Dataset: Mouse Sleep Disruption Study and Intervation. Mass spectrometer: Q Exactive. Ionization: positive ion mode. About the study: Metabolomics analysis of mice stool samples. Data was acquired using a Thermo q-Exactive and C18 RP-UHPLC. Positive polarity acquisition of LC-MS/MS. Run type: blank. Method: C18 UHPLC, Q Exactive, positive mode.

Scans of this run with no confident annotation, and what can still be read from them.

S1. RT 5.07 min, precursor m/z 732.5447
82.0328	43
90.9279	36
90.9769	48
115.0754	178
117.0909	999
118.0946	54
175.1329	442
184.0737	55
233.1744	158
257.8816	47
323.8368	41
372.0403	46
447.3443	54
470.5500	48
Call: [M+NH4]+ of C36H74O13; best candidate, uncertain: PPG (12), CC(O)COC(C)COC(C)COC(C)COC(C)COC(C)COC(C)COC(C)COC(C)COC(C)COC(C)COC(C)CO.
Ranked candidates for C36H74O13 [M+NH4]+: PPG (12), CC(O)COC(C)COC(C)COC(C)COC(C)COC(C)COC(C)COC(C)COC(C)COC(C)COC(C)COC(C)CO: 53% | something else: 47%
Peak formulas, by exact mass: 233.1744 = C12H25O4+ | 175.1329 = C9H19O3+ | 117.0909 = C6H13O2+ | 115.0754 = C6H11O2+

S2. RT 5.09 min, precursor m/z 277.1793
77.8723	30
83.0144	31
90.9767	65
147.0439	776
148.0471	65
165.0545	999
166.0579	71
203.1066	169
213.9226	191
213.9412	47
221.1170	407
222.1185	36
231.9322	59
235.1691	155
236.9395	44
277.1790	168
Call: Tentatively 3,5-Di-tert-butyl-4-hydroxycinnamic acid, (E)-, CC(C)(C)c1cc(C=CC(=O)O)cc(C(C)(C)C)c1O or a related isomer (C17H24O3, [M+H]+).
Ranked candidates for C17H24O3 [M+H]+: 3,5-Di-tert-butyl-4-hydroxycinnamic acid, (E)-, CC(C)(C)c1cc(C=CC(=O)O)cc(C(C)(C)C)c1O: 49% | 6,8-ditert-butyl-2-hydroxy-2,3-dihydrochromen-4-one, CC(C)(C)c1cc2c(c(C(C)(C)C)c1)OC(O)CC2=O: 4% | something else: 47%
Peak formulas, by exact mass: 277.1790 = C17H25O3+ precursor | 235.1691 = C15H23O2+ (loss of C2H2O) | 221.1170 = C13H17O3+ (loss of C4H8) | 203.1066 = C13H15O2+ (loss of C4H10O) | 165.0545 = C9H9O3+ (loss of C8H16) | 147.0439 = C9H7O2+ (loss of C8H18O)

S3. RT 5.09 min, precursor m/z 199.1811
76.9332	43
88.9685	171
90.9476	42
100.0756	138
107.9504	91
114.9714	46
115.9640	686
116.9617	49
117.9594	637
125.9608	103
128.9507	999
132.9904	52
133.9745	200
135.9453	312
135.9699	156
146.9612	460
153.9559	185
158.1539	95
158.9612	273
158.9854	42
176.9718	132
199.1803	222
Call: Tentative composition C11H23N2O+. This scan alone may not settle the call. Much of the strong signal is not assigned to this ion.

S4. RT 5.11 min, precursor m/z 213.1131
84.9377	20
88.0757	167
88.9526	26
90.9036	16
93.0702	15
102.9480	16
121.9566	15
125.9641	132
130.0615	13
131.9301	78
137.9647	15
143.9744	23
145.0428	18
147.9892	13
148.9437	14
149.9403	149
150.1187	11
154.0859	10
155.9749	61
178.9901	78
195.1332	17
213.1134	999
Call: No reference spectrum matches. No confident formula.

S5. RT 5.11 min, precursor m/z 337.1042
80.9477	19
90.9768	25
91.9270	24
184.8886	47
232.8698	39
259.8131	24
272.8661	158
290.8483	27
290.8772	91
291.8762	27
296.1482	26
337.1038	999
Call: Tentative composition C18H18NaO5+. This scan alone may not settle the call.

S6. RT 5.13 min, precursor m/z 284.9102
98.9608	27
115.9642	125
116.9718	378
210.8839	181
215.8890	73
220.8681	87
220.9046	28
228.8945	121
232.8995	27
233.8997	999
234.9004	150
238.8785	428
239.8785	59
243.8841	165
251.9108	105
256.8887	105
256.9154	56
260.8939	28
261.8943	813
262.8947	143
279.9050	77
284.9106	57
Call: Reads as inorganic or metal-containing ion.

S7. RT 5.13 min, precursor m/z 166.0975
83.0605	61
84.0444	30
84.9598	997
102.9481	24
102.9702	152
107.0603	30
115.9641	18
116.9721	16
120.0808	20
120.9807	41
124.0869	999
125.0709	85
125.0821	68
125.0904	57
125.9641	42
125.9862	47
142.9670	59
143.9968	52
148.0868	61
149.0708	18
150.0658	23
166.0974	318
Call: Tentative composition C8H12N3O+.

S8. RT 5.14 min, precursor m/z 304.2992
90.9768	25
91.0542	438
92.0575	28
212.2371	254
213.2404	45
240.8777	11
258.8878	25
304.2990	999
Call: Likely Benzododecinium, CCCCCCCCCCCC[N+](C)(C)Cc1ccccc1 or a close isomer (C21H38N, [M]+). Class: Benzene and substituted derivatives.
Ranked candidates for C21H38N [M]+: Benzododecinium, CCCCCCCCCCCC[N+](C)(C)Cc1ccccc1: 79% | something else: 21%
Peak formulas, by exact mass: 304.2990 = C21H38N+ precursor | 212.2371 = C14H30N+ (loss of C7H8) | 91.0542 = C7H7+

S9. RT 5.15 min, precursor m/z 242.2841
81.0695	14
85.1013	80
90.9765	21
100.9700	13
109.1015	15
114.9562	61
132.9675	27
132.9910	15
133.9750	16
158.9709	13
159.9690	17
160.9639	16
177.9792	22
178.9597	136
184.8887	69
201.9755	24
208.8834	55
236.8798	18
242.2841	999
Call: Composition C16H36N+; not identified further.

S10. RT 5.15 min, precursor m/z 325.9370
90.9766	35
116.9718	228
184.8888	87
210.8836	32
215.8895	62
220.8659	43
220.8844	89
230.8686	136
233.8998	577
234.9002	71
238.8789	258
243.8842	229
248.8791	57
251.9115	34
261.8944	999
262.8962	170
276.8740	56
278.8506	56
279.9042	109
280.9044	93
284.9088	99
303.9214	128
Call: Reads as inorganic or metal-containing ion.
